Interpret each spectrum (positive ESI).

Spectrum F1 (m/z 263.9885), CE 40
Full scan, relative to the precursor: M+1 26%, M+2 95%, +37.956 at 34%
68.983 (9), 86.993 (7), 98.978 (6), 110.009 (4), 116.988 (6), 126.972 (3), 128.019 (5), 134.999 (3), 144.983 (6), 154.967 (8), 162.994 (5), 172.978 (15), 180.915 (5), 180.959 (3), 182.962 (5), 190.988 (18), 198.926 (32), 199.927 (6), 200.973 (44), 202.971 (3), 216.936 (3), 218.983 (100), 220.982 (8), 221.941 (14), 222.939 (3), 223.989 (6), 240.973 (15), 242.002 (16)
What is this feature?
Reads as inorganic or metal-containing ion. Estimated probability 0.80. Retention 7.7 min.

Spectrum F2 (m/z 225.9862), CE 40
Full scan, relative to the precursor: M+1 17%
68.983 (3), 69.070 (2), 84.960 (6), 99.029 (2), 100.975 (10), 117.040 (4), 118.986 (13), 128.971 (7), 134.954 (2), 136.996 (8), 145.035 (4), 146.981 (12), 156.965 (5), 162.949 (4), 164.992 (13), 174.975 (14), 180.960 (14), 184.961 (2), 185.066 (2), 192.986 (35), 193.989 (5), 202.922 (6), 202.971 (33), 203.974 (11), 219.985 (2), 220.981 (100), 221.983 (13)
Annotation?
Reads as inorganic or metal-containing ion. Estimated probability 0.80. Retention 7.7 min.

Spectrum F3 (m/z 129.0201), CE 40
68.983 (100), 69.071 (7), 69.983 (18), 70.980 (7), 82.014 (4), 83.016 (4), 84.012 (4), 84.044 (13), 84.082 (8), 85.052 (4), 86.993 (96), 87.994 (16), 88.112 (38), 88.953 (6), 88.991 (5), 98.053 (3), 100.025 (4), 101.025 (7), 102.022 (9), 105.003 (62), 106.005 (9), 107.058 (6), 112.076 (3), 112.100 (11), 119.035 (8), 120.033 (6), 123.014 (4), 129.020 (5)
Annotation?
Unassigned. The spectrum may be mixed. Retention 7.7 min.

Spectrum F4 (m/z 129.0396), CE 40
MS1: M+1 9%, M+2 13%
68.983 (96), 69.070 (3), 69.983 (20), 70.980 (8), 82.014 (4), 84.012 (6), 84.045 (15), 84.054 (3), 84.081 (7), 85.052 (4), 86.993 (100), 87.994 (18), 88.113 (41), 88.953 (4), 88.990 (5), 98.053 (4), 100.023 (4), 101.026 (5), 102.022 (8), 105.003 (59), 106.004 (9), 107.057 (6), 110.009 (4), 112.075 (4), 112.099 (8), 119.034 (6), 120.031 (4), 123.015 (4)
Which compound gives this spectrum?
Probably not a sample metabolite as such: magnesium adduct ion, MgC4H9O3+. Estimated probability 0.91. Retention 7.7 min.

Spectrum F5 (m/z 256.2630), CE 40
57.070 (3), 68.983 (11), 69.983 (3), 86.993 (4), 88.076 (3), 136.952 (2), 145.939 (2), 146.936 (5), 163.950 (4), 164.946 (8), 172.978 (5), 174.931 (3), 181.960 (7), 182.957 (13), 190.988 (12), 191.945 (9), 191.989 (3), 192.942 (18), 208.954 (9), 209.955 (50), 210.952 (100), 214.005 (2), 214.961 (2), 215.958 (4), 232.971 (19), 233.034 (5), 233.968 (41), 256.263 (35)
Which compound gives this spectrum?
Ion formula C16H34NO+; adduct and structure open. This scan alone may not settle the call. Much of the strong signal is not assigned to this ion. The spectrum may be mixed. Retention 7.7 min.

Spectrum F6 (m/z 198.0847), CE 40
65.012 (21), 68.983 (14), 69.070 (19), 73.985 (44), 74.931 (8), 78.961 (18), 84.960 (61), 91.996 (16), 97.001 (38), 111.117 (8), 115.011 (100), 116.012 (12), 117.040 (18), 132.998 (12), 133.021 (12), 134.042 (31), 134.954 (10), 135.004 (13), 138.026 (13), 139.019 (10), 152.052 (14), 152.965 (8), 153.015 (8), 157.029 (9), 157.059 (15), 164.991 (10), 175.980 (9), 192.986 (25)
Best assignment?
No annotation. Retention 7.7 min.

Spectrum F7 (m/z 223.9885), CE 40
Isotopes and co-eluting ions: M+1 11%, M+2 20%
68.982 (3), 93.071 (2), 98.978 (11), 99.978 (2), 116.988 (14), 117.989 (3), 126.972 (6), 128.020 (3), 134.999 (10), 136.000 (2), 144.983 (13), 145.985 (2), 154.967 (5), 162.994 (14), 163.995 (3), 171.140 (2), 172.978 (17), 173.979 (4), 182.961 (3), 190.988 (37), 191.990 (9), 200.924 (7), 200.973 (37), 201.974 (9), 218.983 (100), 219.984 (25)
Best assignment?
Reads as metal adduct ion. Estimated probability 0.58. Retention 7.7 min.

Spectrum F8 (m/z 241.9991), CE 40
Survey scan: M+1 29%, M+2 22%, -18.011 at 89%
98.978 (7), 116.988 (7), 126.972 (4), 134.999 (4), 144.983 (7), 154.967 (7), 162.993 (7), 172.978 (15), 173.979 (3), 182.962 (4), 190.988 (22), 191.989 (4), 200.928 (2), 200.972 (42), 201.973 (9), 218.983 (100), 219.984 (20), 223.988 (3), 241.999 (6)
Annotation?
Reads as inorganic or metal-containing ion. Estimated probability 0.80. Retention 7.7 min.

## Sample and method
Species: Homo sapiens
Acquired on: Thermo Orbitrap Exploris 120
Method: positive ion mode, C18
Material: whole blood
Run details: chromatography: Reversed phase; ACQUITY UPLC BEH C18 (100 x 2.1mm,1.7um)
Study: Metabolomics characterization of blood samples from patients with maple syrup urine disease (MSUD) in comparison to healthy controls
